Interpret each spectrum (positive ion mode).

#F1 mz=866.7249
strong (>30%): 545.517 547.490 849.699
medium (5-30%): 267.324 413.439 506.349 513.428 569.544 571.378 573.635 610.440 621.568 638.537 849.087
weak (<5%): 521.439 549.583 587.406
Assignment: Best ion formula, uncertain: C55H96NO6+. (p = 0.54). Retention time: 1215 s.
Peak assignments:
849.699 C55H93O6+ loss of NH3
638.537 C38H72NO6+
573.635 C41H81+
545.517 C33H69O5+
521.439 C36H57O2+
513.428 C34H57O3+
506.349 C29H48NO6+

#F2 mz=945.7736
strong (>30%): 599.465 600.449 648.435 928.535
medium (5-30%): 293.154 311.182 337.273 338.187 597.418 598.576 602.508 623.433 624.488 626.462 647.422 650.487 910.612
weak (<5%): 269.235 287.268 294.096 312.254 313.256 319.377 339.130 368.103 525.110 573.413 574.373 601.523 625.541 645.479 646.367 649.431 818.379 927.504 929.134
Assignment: Best ion formula, uncertain: C61H102NO6+. Retention time: 1220 s.

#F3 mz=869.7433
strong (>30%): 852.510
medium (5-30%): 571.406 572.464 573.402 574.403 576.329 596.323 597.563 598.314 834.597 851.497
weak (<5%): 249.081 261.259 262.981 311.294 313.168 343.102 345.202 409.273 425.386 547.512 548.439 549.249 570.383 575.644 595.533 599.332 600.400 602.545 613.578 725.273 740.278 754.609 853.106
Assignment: Best ion formula, uncertain: C55H98NO6+. What was isolated is the M+1 isotope of that ion. Retention time: 1220 s.

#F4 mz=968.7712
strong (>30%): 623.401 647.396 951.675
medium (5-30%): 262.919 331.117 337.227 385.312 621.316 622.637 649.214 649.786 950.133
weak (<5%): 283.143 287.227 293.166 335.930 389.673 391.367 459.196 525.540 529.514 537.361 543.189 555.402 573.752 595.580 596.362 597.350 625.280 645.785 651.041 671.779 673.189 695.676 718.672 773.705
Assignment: Best ion formula, uncertain: C63H102NO6+. Much of the strong signal is not assigned to this ion. Retention time: 1224 s.

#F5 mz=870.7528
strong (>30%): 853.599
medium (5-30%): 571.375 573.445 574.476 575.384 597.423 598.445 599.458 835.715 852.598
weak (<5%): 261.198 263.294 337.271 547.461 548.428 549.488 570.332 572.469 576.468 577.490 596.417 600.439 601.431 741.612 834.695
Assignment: Best ion formula, uncertain: C55H100NO6+. Much of the strong signal is not assigned to this ion. Retention time: 1226 s.

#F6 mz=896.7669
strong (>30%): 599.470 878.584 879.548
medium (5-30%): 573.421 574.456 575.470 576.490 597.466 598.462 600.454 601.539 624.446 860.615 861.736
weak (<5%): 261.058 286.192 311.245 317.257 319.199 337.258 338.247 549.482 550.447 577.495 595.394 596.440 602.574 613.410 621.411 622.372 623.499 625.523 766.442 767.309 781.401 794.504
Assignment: Best ion formula, uncertain: C57H102NO6+. Much of the strong signal is not assigned to this ion. Retention time: 1232 s.

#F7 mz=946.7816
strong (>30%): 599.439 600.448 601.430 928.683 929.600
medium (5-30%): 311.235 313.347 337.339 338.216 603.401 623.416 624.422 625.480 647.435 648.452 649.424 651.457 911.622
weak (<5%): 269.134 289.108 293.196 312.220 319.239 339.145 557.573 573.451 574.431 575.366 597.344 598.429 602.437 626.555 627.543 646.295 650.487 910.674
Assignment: Best ion formula, uncertain: C61H102NO6+. What was isolated is the M+2 isotope of that ion. Retention time: 1234 s.

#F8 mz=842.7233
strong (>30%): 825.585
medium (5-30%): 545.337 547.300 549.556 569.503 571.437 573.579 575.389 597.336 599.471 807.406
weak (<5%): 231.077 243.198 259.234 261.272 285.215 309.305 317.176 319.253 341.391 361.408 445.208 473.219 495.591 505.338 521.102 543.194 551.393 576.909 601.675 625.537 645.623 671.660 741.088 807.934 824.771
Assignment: Best ion formula, uncertain: C53H96NO6+. Much of the strong signal is not assigned to this ion. Retention time: 1237 s.

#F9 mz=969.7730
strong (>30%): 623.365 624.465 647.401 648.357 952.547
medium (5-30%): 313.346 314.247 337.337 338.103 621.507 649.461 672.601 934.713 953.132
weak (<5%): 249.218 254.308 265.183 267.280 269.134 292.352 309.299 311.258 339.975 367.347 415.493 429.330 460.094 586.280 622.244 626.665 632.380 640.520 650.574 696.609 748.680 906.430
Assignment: Best ion formula, uncertain: C63H102NO6+. What was isolated is the M+1 isotope of that ion. Retention time: 1237 s.

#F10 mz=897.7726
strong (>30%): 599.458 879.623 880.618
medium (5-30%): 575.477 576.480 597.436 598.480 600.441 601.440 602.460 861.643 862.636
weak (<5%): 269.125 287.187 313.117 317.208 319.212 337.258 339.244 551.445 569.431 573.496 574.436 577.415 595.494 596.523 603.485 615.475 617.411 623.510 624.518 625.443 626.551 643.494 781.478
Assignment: Best ion formula, uncertain: C57H102NO6+. What was isolated is the M+1 isotope of that ion. Retention time: 1242 s.

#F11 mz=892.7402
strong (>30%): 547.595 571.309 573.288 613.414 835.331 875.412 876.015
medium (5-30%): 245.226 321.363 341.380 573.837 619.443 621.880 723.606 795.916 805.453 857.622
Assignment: Best ion formula, uncertain: C57H98NO6+. Much of the strong signal is not assigned to this ion. Retention time: 1246 s.

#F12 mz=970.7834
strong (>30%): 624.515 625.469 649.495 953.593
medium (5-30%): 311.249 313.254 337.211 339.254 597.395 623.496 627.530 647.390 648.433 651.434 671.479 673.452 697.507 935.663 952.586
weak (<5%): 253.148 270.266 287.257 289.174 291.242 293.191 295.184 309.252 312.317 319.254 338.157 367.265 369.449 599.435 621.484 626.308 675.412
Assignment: Best ion formula, uncertain: C63H104NO6+. (p = 0.74). Retention time: 1247 s.
Peak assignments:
673.452 C43H61O6+
627.530 C41H71O4+
599.435 C37H59O6+
339.254 C20H35O4+
313.254 C22H33O+

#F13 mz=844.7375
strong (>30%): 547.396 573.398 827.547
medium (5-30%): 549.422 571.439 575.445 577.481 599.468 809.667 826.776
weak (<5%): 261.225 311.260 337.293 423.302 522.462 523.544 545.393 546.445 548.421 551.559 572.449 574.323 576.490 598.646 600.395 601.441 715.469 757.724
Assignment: Best ion formula, uncertain: C53H98NO6+. Much of the strong signal is not assigned to this ion. Retention time: 1249 s.

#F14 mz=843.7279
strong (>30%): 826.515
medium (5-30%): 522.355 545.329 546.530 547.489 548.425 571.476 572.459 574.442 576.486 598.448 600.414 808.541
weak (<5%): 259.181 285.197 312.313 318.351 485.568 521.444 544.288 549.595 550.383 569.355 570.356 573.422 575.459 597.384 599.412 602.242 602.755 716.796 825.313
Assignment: Best ion formula, uncertain: C53H96NO6+. What was isolated is the M+1 isotope of that ion. Retention time: 1252 s.

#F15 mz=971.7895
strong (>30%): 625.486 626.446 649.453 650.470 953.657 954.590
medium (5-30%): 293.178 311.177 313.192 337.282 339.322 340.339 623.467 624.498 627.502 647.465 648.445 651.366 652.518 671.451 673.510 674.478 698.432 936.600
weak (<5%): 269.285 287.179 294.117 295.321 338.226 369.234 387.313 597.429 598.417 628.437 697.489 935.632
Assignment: Best ion formula, uncertain: C63H104NO6+. What was isolated is the M+1 isotope of that ion. Retention time: 1258 s.

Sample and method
Organism: Mus musculus
Acquired on: LTQ-FT Thermo Scientific
Study design: Lipid droplets were isolated from hepatocytes of mice that were fed normal chow, fasted, or fed a high-fat diet. Lipidomic profiles of triacylglycerols and phospholipids were compared to see how nutritional stress changes the lipid droplet lipidome.
Genotype: wild type
Material: hepatocyte lipid droplets
Method: phospholipid positive mode LC-MS, FT-ICR
Treatment: fed normal chow diet
Title: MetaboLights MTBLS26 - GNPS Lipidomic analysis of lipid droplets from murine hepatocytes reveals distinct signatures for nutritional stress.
